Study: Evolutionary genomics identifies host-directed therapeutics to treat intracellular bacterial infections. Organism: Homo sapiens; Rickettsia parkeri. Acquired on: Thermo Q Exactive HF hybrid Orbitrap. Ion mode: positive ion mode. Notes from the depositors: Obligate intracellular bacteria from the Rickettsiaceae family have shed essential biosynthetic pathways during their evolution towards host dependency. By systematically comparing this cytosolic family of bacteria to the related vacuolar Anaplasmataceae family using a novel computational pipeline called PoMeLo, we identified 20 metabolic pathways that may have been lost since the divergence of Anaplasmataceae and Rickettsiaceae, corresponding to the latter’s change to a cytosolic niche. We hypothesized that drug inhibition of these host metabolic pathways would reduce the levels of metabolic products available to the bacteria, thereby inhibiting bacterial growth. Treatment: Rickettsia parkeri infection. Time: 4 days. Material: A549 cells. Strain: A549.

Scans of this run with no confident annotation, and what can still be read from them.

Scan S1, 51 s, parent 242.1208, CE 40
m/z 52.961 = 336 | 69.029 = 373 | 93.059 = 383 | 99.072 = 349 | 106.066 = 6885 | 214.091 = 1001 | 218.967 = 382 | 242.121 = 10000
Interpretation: Ion C12H20NO2S+, likely [M+H]+ of C12H19NO2S; structure open. A better scan would help confirm this. (p = 0.76).
Annotated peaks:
- 106.066 C7H8N+ (loss of C5H12O2S)
- 214.091 C10H16NO2S+ (loss of C2H4)
- 242.121 C12H20NO2S+ precursor

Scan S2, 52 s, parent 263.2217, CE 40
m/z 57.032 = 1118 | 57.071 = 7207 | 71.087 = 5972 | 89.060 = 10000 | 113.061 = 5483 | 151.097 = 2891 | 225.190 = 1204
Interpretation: [M+H]+ of C14H30O4; best candidate, uncertain: 2-[2-(2-octoxyethoxy)ethoxy]ethanol, CCCCCCCCOCCOCCOCCO. (p = 0.56).
Candidates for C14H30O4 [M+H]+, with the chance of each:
- 2-[2-(2-octoxyethoxy)ethoxy]ethanol, CCCCCCCCOCCOCCOCCO 0.56
- 2-[2-[2-(2-ethylhexoxy)ethoxy]ethoxy]ethanol, CCCCC(CC)COCCOCCOCCO 0.04
- not listed 0.40
Annotated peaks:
- 57.071 C4H9+
- 71.087 C5H11+ (loss of C9H20O4)
- 113.061 C6H9O2+ (loss of C8H22O2)
- 151.097 C6H15O4+ (loss of C8H16)

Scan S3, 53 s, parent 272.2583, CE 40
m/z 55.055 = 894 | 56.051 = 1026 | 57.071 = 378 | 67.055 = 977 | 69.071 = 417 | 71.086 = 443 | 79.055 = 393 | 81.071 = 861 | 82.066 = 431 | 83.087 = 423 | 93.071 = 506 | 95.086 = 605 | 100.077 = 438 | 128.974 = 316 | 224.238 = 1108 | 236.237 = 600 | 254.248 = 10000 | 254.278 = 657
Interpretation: Ion C16H34NO2+, likely [M+H]+ of C16H33NO2; structure open.

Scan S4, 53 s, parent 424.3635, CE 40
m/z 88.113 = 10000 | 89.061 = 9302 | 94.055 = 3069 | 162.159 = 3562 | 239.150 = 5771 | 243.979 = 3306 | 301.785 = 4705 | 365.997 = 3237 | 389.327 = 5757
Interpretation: Ion formula probably C22H50NO6+. (p = 0.87).
Annotated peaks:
- 239.150 C10H23O6+ (loss of C12H27N)

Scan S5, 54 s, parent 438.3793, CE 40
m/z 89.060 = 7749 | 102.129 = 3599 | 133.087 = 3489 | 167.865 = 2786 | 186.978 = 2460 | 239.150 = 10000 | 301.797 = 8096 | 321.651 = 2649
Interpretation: Ion formula probably C23H52NO6+. Class: Organooxygen compounds. (p = 0.75).
Annotated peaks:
- 239.150 C10H23O6+ (loss of C13H29N)

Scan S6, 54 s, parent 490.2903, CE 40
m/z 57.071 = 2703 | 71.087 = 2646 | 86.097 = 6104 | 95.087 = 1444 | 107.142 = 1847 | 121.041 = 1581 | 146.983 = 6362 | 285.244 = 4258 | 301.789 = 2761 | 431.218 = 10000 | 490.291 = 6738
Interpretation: A weak lead: LPC 14:0, C22H46NO7P, [M+Na]+. (p = 0.65).
Annotated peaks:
- 57.071 C4H9+
- 71.087 C5H11+
- 86.097 C5H12N+
- 95.087 C7H11+
- 146.983 C2H5NaO4P+
- 285.244 C17H33O3+
- 490.291 C22H46NNaO7P+ precursor

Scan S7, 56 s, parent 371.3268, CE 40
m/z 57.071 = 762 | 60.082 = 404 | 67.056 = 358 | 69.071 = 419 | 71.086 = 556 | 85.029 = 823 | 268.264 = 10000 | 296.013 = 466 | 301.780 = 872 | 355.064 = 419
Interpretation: Ion formula C21H43N2O3+; adduct and structure open.

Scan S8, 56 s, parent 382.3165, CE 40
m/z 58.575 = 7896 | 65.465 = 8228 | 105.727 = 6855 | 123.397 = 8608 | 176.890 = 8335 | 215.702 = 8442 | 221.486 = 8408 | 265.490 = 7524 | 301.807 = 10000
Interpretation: Ion formula probably C19H44NO6+. A better scan would help confirm this. Much of the strong signal is not assigned to this ion.

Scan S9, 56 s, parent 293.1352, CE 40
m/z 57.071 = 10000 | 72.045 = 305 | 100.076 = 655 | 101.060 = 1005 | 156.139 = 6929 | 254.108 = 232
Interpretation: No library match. No formula scored well. Small ions: 101.060 C5H9O2+, 100.076 C5H10NO+.

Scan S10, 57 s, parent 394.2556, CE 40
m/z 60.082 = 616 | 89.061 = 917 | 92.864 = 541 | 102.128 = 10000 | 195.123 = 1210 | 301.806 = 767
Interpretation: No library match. No formula scored well. Small ions: 102.128 C6H16N+, 89.061 C4H9O2+.

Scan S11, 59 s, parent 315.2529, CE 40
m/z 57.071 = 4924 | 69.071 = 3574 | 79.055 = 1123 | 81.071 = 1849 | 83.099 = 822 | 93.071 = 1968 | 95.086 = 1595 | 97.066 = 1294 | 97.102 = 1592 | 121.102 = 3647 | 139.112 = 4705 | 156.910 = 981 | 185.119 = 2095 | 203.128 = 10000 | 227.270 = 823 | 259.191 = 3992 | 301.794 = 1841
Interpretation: Ion C18H35O4+, likely [M+H]+ of C18H34O4; structure open. Class: Fatty Acyls. (p = 0.95).
Candidates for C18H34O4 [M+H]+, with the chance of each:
- 10-(2-ethylhexoxy)-10-oxodecanoic acid, CCCCC(CC)COC(=O)CCCCCCCCC(=O)O 0.13
- Dibutyl sebacate, CCCCOC(=O)CCCCCCCCC(=O)OCCCC 0.10
- 10-octoxy-10-oxodecanoic acid, CCCCCCCCOC(=O)CCCCCCCCC(=O)O 0.05
- not listed 0.72
Annotated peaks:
- 57.071 C4H9+
- 69.071 C5H9+
- 79.055 C6H7+
- 81.071 C6H9+
- 93.071 C7H9+
- 95.086 C7H11+
- 97.066 C6H9O+
- 97.102 C7H13+
- 121.102 C9H13+ (loss of C9H22O4)
- 139.112 C9H15O+ (loss of C9H20O3)
- 185.119 C10H17O3+ (loss of C8H18O)
- 259.191 C14H27O4+ (loss of C4H8)

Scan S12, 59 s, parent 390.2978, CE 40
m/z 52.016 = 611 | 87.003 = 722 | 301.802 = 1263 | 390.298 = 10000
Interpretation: Ion formula C22H41NNaO3+; adduct and structure open. This ion alone may not settle the call.

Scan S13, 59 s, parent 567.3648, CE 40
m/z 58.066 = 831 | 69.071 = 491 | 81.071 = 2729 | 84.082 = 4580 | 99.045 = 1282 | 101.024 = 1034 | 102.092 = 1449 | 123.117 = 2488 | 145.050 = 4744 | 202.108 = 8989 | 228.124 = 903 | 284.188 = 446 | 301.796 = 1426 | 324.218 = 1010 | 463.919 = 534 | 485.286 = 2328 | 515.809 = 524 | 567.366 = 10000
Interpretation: Ion C30H51N2O8+, likely [M+H]+ of C30H50N2O8; structure open. (p = 0.86).
Annotated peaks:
- 58.066 C3H8N+
- 69.071 C5H9+
- 81.071 C6H9+
- 84.082 C5H10N+
- 99.045 C5H7O2+
- 101.024 C4H5O3+
- 102.092 C5H12NO+
- 123.117 C9H15+
- 145.050 C6H9O4+
- 202.108 C9H16NO4+
- 228.124 C11H18NO4+
- 284.188 C15H26NO4+
- 324.218 C18H30NO4+
- 567.366 C30H51N2O8+ precursor

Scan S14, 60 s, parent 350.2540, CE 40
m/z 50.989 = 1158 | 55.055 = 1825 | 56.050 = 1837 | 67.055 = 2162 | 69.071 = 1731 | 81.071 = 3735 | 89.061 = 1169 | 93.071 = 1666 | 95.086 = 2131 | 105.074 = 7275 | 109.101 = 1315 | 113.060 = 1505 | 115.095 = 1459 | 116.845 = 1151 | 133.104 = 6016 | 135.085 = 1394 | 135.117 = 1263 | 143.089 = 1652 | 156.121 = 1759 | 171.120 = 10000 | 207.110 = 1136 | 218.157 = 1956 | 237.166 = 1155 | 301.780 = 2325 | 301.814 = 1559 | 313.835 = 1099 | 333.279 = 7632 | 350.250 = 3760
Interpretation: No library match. No formula scored well. Small ions: 113.060 C6H9O2+, 95.086 C7H11+, 93.071 C7H9+, 89.061 C4H9O2+, 81.071 C6H9+, 69.071 C5H9+.

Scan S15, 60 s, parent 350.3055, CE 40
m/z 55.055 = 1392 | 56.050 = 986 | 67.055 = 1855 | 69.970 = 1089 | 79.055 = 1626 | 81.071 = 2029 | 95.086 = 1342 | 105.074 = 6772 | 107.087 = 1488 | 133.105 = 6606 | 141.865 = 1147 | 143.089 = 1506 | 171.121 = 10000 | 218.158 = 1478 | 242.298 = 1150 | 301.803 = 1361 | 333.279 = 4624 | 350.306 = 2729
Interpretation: Ion formula C22H40NO2+; adduct and structure open. Much of the strong signal is not assigned to this ion. The spectrum may be mixed.

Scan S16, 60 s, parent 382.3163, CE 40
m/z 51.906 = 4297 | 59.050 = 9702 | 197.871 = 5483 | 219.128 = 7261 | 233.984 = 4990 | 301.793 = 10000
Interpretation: Ion formula C19H44NO6+; adduct and structure open. A better scan would help confirm this. Much of the strong signal is not assigned to this ion.
